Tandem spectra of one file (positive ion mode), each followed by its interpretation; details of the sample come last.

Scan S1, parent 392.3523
- 81.0336|3 = C5H5O+
- 91.0543|40 = C7H7+
- 117.0699|16 = C9H9+
- 119.0856|28 = C9H11+
- 135.0806|7 = C9H11O+
- 136.0618|53
- 193.1225|5 = C12H17O2+
- 256.2639|7 = C16H34NO+
- 300.2893|10 = C18H38NO2+ (loss of C7H8)
- 392.3527|100 = precursor
Annotation: Best ion formula, uncertain: C25H46NO2+. RT 558 s.

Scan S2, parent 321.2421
- 79.0544|49 = C6H7+
- 81.0700|52 = C6H9+
- 91.0542|42 = C7H7+
- 93.0699|45 = C7H9+
- 105.0699|42 = C8H9+
- 107.0855|73 = C8H11+
- 133.1012|37 = C10H13+
- 149.0962|37 = C10H13O+
- 151.1117|45 = C10H15O+
- 275.2001|100 = C18H27O2+ (loss of C2H6O)
Annotation: Tentatively the lipid FA 18:4;O ethyl ester (C20H32O3, [M+H]+). RT 562 s.

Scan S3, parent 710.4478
- 70.0654|6 = C4H8N+
- 73.0287|13 = C3H5O2+
- 85.0285|5 = C4H5O2+
- 97.0284|5 = C5H5O2+
- 126.1277|5 = C8H16N+
- 147.1167|6 = C11H15+
- 161.1325|12 = C12H17+
- 255.2104|9 = C19H27+
- 692.4365|7 = C38H62NO10+ (loss of H2O)
- 710.4474|100 = precursor
Annotation: [M+H]+ of C38H63NO11; a weak lead is CC1CCC2(NC1)OC1CC3C4CCC5CC(OC6OC(CO)C(OC7OCC(O)C(O)C7O)C(O)C6O)CCC5(C)C4CCC3(C)C1C2C or something close to it. Likely class: Steroids and steroid derivatives. RT 518 s.
Candidates for C38H63NO11 [M+H]+, with the chance of each: CC1CCC2(NC1)OC1CC3C4CCC5CC(OC6OC(CO)C(OC7OCC(O)C(O)C7O)C(O)C6O)CCC5(C)C4CCC3(C)C1C2C 33% | CC1CCC2(NC1)OC1CC3C4CCC5CC(OC6OC(CO)C(O)C(OC7OCC(O)C(O)C7O)C6O)CCC5(C)C4CCC3(C)C1C2C 4% | CC1CCC2(NC1)OC1CC3C4CCC5CC(OC6OC(COC7OCC(O)C(O)C7O)C(O)C(O)C6O)CCC5(C)C4CCC3(C)C1C2C 3% | not listed 60%

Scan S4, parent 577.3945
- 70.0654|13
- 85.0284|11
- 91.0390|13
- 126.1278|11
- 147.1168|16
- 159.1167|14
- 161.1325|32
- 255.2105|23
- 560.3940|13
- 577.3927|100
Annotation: C33H54NO7+; most likely C33H53NO7 as [M+H]+. No structure assigned. What was isolated is the M+1 isotope of that ion. RT 518 s.

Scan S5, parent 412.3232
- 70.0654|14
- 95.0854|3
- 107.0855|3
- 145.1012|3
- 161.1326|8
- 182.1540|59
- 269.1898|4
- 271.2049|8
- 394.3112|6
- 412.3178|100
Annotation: By mass alone: 161.1326 C12H17+, 95.0854 C7H11+, 70.0654 C4H8N+. Tentative formulas, best first: C24H46NO2S+ (76% of fragment height). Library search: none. RT 553 s.

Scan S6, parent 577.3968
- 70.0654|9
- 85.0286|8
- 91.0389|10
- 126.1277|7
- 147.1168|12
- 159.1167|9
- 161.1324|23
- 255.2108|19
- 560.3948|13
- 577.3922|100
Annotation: By mass alone: 161.1324 C12H17+, 159.1167 C12H15+, 147.1168 C11H15+, 126.1277 C8H16N+, 91.0389 C3H7O3+, 85.0286 C4H5O2+, 70.0654 C4H8N+. No formula scored well. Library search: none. RT 518 s.

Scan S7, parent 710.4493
- 70.0654|6 = C4H8N+
- 73.0287|14 = C3H5O2+
- 85.0285|5 = C4H5O2+
- 97.0285|7 = C5H5O2+
- 126.1278|6 = C8H16N+
- 147.1168|7 = C11H15+
- 161.1326|15 = C12H17+
- 255.2105|10 = C19H27+
- 692.4374|7 = C38H62NO10+ (loss of H2O)
- 710.4477|100 = precursor
Annotation: [M+H]+ of C38H63NO11; a weak lead is CC1CCC2(NC1)OC1CC3C4CCC5CC(OC6OC(CO)C(OC7OCC(O)C(O)C7O)C(O)C6O)CCC5(C)C4CCC3(C)C1C2C or something close to it. Likely class: Steroids and steroid derivatives. RT 517 s.
Candidates for C38H63NO11 [M+H]+, with the chance of each: CC1CCC2(NC1)OC1CC3C4CCC5CC(OC6OC(CO)C(OC7OCC(O)C(O)C7O)C(O)C6O)CCC5(C)C4CCC3(C)C1C2C 33% | CC1CCC2(NC1)OC1CC3C4CCC5CC(OC6OC(CO)C(O)C(OC7OCC(O)C(O)C7O)C6O)CCC5(C)C4CCC3(C)C1C2C 4% | CC1CCC2(NC1)OC1CC3C4CCC5CC(OC6OC(COC7OCC(O)C(O)C7O)C(O)C(O)C6O)CCC5(C)C4CCC3(C)C1C2C 3% | not listed 60%

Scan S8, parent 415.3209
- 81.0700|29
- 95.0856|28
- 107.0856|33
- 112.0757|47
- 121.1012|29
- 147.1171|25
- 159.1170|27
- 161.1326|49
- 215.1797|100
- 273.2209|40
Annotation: By mass alone: 161.1326 C12H17+, 159.1170 C12H15+, 147.1171 C11H15+, 121.1012 C9H13+, 112.0757 C6H10NO+, 107.0856 C8H11+, 95.0856 C7H11+, 81.0700 C6H9+. No formula scored well. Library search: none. RT 538 s.

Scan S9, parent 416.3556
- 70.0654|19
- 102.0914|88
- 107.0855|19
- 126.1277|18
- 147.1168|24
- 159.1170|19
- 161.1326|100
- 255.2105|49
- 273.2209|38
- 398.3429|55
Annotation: By mass alone: 161.1326 C12H17+, 159.1170 C12H15+, 147.1168 C11H15+, 126.1277 C8H16N+, 107.0855 C8H11+, 102.0914 C5H12NO+, 70.0654 C4H8N+. No formula scored well. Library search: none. RT 525 s.

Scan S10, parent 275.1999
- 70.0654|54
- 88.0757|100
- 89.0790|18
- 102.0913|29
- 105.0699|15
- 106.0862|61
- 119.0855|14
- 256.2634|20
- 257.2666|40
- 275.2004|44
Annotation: By mass alone: 119.0855 C9H11+, 105.0699 C8H9+, 70.0654 C4H8N+. No formula scored well. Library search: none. RT 563 s.

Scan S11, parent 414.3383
- 89.0597|18
- 98.0600|6 = C5H8NO+
- 109.1011|5 = C8H13+
- 145.1222|15 = C8H17O2+
- 161.1325|9 = C12H17+
- 186.1488|10 = C10H20NO2+
- 235.1903|12
- 255.2105|8 = C19H27+
- 273.2208|7 = C19H29O+
- 414.3361|100 = precursor
Annotation: Best ion formula, uncertain: C27H44NO2+. A better scan would help confirm this. RT 535 s.

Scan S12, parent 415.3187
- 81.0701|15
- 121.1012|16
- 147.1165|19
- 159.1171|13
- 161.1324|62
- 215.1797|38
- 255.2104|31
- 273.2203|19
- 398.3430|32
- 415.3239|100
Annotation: By mass alone: 161.1324 C12H17+, 159.1171 C12H15+, 147.1165 C11H15+, 121.1012 C9H13+, 81.0701 C6H9+. No formula scored well. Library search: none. RT 560 s.

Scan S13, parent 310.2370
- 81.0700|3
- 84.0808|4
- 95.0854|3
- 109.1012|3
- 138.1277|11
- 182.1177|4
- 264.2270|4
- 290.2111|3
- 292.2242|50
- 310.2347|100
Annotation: By mass alone: 138.1277 C9H16N+, 109.1012 C8H13+, 95.0854 C7H11+, 84.0808 C5H10N+, 81.0700 C6H9+. No formula scored well. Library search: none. RT 525 s.

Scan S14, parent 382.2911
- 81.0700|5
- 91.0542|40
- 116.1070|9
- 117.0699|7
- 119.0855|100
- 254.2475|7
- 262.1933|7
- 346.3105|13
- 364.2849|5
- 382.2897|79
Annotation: By mass alone: 119.0855 C9H11+, 117.0699 C9H9+, 116.1070 C6H14NO+, 91.0542 C7H7+, 81.0700 C6H9+. No formula scored well. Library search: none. RT 567 s.

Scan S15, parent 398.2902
- 70.0654|22 = C4H8N+
- 84.0808|3
- 91.0542|4 = C7H7+
- 95.0855|3
- 109.1011|3
- 119.0856|5 = C9H11+
- 182.1539|81 = C11H20NO+
- 184.1696|4 = C11H22NO+
- 196.1330|3
- 398.2898|100 = precursor
Annotation: The ion is C22H40NO5+. A better scan would help confirm this. RT 540 s.

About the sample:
Species: Solanum lycopersicum
Mass spectrometer: Q Exactive
Time: 48h
Material: Seedling
Extract: methanol-water (1:1)
Method: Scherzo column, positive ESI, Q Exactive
Data set: Tomato Endophyte Positive Mode
Repository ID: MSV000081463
